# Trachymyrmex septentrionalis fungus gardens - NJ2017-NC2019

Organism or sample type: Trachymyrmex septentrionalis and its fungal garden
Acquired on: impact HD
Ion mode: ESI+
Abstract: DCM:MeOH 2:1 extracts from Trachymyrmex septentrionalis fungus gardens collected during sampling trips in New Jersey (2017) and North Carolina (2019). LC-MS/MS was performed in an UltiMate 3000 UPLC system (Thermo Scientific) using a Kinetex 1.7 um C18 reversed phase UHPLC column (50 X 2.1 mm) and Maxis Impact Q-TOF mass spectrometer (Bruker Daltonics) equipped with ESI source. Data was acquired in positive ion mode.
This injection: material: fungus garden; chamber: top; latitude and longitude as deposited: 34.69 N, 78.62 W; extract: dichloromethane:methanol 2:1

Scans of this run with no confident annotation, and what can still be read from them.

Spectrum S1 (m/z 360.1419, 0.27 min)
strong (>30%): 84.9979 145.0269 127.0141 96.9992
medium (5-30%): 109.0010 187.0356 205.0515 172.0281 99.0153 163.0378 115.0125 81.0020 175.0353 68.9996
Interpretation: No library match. Formula candidates: C15H26N3O3S2+ (score 0.14, explains 61%).

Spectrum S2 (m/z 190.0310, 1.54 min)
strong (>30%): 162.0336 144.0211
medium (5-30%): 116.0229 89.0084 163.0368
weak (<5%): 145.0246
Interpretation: Likely calcium adduct ion: CaC6H13NOCl+. (p = 0.62)

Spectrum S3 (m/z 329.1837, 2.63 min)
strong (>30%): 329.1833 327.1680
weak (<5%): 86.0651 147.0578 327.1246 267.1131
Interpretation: Ion formula probably C17H26N2NaO3+. A better scan would help confirm this.
